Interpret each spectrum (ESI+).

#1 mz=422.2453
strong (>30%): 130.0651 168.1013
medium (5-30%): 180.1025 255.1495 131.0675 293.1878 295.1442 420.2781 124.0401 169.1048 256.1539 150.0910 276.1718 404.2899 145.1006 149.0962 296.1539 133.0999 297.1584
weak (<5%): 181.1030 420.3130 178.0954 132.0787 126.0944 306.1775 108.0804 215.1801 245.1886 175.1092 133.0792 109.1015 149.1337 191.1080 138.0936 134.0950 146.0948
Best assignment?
Best ion formula, uncertain: C25H32N3O3+. Retention time: 433 s.
Peaks: 124.0401 C6H6NO2+; 130.0651 C9H8N+; 133.0999 C10H13+; 145.1006 C11H13+; 149.0962 C10H13O+; 150.0910 C9H12NO+; 168.1013 C9H14NO2+; 255.1495 C16H19N2O+ (loss of C9H13NO2); 295.1442 C18H19N2O2+ (loss of C7H13NO); 297.1584 C18H21N2O2+ (loss of C7H11NO)

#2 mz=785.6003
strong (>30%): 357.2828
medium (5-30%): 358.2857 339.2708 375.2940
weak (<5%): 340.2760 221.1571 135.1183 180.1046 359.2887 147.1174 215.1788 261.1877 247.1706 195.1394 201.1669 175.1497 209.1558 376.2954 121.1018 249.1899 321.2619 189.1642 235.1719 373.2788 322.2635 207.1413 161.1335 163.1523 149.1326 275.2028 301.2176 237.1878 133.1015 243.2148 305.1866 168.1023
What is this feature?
Ion formula C48H81O8+; adduct and structure open. A better scan would help confirm this. Much of the strong signal is not assigned to this ion. Retention time: 465 s.

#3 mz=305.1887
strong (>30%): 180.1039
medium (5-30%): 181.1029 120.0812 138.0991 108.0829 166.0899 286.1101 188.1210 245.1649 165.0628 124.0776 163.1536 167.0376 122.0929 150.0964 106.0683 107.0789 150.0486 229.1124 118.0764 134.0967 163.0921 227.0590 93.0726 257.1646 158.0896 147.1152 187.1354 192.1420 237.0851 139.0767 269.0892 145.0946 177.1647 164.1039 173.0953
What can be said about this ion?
Best ion formula, uncertain: C17H25N2O3+. A better scan would help confirm this. Much of the strong signal is not assigned to this ion. Retention time: 446 s.

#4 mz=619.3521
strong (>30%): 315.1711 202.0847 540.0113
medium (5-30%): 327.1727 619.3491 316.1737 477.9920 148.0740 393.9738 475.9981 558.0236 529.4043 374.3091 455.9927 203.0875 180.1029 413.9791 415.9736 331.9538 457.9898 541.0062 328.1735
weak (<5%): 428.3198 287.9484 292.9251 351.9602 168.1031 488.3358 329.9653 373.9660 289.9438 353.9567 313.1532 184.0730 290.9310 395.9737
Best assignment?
Tentatively Stercobilinogen, CCC1C(=O)NC(Cc2[nH]c(Cc3[nH]c(CC4NC(=O)C(C)C4CC)c(C)c3CCC(=O)O)c(CCC(=O)O)c2C)C1C (C33H48N4O6, [M+Na]+). A better scan would help confirm this. Retention time: 461 s.
Candidates for C33H48N4O6 [M+Na]+, with the chance of each: Stercobilinogen, CCC1C(=O)NC(Cc2[nH]c(Cc3[nH]c(CC4NC(=O)C(C)C4CC)c(C)c3CCC(=O)O)c(CCC(=O)O)c2C)C1C, p=51%; something else, p=49%
Peaks: 168.1031 C9H14NO2+; 619.3491 C33H48N4NaO6+ (precursor)

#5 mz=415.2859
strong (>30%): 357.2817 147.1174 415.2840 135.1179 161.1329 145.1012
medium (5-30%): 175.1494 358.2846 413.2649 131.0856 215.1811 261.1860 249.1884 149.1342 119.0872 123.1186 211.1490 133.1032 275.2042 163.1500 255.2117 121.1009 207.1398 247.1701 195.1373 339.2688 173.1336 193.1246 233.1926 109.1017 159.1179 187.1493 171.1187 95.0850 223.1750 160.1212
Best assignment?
Ion formula C24H40NaO4+; adduct and structure open. Likely class: Steroids and steroid derivatives. Retention time: 462 s.
Peaks: 95.0850 C7H11+; 109.1017 C8H13+; 121.1009 C9H13+; 131.0856 C10H11+; 135.1179 C10H15+; 145.1012 C11H13+; 147.1174 C11H15+; 159.1179 C12H15+; 161.1329 C12H17+; 173.1336 C13H17+; 175.1494 C13H19+; 187.1493 C14H19+; 195.1373 C12H19O2+; 211.1490 C16H19+; 215.1811 C16H23+; 247.1701 C16H23O2+ (loss of C8H17NaO2); 255.2117 C19H27+ (loss of C5H13NaO4); 261.1860 C17H25O2+ (loss of C7H15NaO2); 339.2688 C24H35O+ (loss of H5NaO3); 415.2840 C24H40NaO4+ (precursor)

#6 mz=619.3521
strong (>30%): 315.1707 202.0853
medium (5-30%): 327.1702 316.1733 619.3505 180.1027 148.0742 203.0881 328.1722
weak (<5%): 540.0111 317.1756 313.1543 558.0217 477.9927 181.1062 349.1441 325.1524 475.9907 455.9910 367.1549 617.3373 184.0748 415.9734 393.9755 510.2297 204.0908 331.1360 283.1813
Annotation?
Likely Stercobilinogen, CCC1C(=O)NC(Cc2[nH]c(Cc3[nH]c(CC4NC(=O)C(C)C4CC)c(C)c3CCC(=O)O)c(CCC(=O)O)c2C)C1C (C33H48N4O6, [M+Na]+). Retention time: 449 s.
Candidates for C33H48N4O6 [M+Na]+, with the chance of each: Stercobilinogen, CCC1C(=O)NC(Cc2[nH]c(Cc3[nH]c(CC4NC(=O)C(C)C4CC)c(C)c3CCC(=O)O)c(CCC(=O)O)c2C)C1C, p=71%; something else, p=29%

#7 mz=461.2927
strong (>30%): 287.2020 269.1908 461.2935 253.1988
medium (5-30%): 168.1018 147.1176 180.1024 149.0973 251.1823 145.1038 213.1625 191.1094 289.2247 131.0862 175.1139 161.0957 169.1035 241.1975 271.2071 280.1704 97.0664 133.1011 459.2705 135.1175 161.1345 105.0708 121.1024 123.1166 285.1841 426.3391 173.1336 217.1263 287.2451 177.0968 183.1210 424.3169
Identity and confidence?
Small ions: 147.1176 C11H15+, 135.1175 C10H15+, 133.1011 C10H13+, 131.0862 C10H11+, 123.1166 C9H15+, 121.1024 C9H13+. Retention time: 462 s.

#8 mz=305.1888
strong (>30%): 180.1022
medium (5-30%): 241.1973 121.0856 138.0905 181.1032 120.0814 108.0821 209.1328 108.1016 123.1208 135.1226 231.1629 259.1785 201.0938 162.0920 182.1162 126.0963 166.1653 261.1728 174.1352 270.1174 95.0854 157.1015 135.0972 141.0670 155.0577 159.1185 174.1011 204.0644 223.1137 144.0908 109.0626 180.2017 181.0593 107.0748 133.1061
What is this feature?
Best ion formula, uncertain: C17H25N2O3+. A better scan would help confirm this. Retention time: 447 s.
Peaks: 95.0854 C7H11+; 108.0821 C7H10N+ (loss of C10H15NO3); 120.0814 C8H10N+ (loss of C9H15NO3); 121.0856 C5H13O3+ (loss of C12H12N2); 138.0905 C8H12NO+ (loss of C9H13NO2); 141.0670 C6H9N2O2+ (loss of C11H16O); 157.1015 C12H13+ (loss of C5H12N2O3); 162.0920 C10H12NO+ (loss of C7H13NO2); 181.0593 C8H9N2O3+ (loss of C9H16); 182.1162 C10H16NO2+ (loss of C7H9NO); 204.0644 C11H10NO3+ (loss of C6H15N); 209.1328 C16H17+ (loss of CH8N2O3); 259.1785 C16H23N2O+ (loss of CH2O2)

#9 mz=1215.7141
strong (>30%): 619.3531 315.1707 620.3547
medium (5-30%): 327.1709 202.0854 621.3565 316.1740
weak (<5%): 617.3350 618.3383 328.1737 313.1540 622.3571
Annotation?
Best ion formula, uncertain: C66H96N8NaO12+. Much of the strong signal is not assigned to this ion. Retention time: 448 s.

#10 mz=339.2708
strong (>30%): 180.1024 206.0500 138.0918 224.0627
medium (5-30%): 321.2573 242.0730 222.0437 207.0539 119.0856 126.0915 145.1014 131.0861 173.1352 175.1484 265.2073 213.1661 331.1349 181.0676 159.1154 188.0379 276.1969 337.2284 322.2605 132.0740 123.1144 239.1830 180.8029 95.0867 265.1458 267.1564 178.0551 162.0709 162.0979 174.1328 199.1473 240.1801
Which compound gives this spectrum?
Best ion formula, uncertain: C24H35O+. A better scan would help confirm this. Much of the strong signal is not assigned to this ion. Retention time: 461 s.

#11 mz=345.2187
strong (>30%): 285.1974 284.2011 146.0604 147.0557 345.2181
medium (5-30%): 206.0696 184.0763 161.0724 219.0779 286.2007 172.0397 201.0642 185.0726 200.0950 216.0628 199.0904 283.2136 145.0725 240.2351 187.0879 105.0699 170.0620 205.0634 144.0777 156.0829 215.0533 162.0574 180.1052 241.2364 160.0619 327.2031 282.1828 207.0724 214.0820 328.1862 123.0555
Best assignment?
Ion C20H29N2O3+, likely [M+H]+ of C20H28N2O3; structure open. Retention time: 435 s.
Peaks: 105.0699 C8H9+; 123.0555 C6H7N2O+; 146.0604 C9H8NO+ (loss of C11H21NO2); 147.0557 C8H7N2O+ (loss of C12H22O2); 172.0397 C10H6NO2+ (loss of C10H23NO); 184.0763 C12H10NO+ (loss of C8H19NO2); 187.0879 C11H11N2O+ (loss of C9H18O2); 201.0642 C11H9N2O2+ (loss of C9H20O); 219.0779 C11H11N2O3+ (loss of C9H18); 282.1828 C19H24NO+ (loss of CH5NO2); 284.2011 C19H26NO+ (loss of CH3NO2); 285.1974 C18H25N2O+ (loss of C2H4O2); 327.2031 C20H27N2O2+ (loss of H2O); 345.2181 C20H29N2O3+ (precursor)

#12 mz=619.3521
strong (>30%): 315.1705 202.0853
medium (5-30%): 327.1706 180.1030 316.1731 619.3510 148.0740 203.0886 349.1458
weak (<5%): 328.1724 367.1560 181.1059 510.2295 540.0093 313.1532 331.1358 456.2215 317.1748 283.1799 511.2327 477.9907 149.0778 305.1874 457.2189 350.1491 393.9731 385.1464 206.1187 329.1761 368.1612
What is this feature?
Tentatively Stercobilinogen, CCC1C(=O)NC(Cc2[nH]c(Cc3[nH]c(CC4NC(=O)C(C)C4CC)c(C)c3CCC(=O)O)c(CCC(=O)O)c2C)C1C (C33H48N4O6, [M+Na]+). A better scan would help confirm this. Retention time: 446 s.
Candidates for C33H48N4O6 [M+Na]+, with the chance of each: Stercobilinogen, CCC1C(=O)NC(Cc2[nH]c(Cc3[nH]c(CC4NC(=O)C(C)C4CC)c(C)c3CCC(=O)O)c(CCC(=O)O)c2C)C1C, p=63%; something else, p=37%

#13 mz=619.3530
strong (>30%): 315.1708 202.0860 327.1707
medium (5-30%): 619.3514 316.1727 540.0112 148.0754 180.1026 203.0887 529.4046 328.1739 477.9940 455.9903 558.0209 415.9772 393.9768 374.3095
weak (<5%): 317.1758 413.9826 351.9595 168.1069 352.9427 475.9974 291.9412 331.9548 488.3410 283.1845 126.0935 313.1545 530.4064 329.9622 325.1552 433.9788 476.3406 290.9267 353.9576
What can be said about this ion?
Likely Stercobilinogen, CCC1C(=O)NC(Cc2[nH]c(Cc3[nH]c(CC4NC(=O)C(C)C4CC)c(C)c3CCC(=O)O)c(CCC(=O)O)c2C)C1C (C33H48N4O6, [M+Na]+). Retention time: 460 s.
Candidates for C33H48N4O6 [M+Na]+, with the chance of each: Stercobilinogen, CCC1C(=O)NC(Cc2[nH]c(Cc3[nH]c(CC4NC(=O)C(C)C4CC)c(C)c3CCC(=O)O)c(CCC(=O)O)c2C)C1C, p=70%; something else, p=30%
Peaks: 148.0754 C9H10NO+; 202.0860 C12H12NO2+; 619.3514 C33H48N4NaO6+ (precursor)

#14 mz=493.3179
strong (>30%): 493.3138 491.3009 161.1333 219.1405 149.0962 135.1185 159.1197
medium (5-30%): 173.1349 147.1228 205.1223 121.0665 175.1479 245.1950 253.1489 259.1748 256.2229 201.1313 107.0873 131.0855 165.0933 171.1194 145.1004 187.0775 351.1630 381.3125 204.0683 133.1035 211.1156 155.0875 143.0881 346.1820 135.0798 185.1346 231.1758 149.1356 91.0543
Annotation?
Best ion formula, uncertain: C28H45O7+. A better scan would help confirm this. Much of the strong signal is not assigned to this ion. Retention time: 456 s.

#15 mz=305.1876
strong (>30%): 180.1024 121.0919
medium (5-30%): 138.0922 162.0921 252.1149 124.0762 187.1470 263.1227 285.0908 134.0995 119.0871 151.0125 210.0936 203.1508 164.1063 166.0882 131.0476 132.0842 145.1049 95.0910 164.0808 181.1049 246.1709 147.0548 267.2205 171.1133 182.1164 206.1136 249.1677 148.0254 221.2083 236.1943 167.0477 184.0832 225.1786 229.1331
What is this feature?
Small ions: 138.0922 C8H12NO+. Retention time: 443 s.

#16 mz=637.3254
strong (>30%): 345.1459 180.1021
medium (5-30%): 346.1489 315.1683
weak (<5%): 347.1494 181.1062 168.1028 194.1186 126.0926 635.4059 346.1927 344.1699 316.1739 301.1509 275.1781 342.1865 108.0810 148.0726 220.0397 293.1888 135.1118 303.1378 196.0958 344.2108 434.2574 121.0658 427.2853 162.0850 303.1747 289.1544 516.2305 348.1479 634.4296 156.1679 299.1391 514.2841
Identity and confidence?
Best ion formula, uncertain: C34H45N4O8+. Retention time: 438 s.
Peaks: 168.1028 C9H14NO2+; 194.1186 C11H16NO2+

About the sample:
The study covers: Homo sapiens, Rattus norvegicus
Mass spectrometer: maXis
Preparation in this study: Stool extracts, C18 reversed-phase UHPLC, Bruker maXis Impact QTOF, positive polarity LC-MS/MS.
Material: stool
Method: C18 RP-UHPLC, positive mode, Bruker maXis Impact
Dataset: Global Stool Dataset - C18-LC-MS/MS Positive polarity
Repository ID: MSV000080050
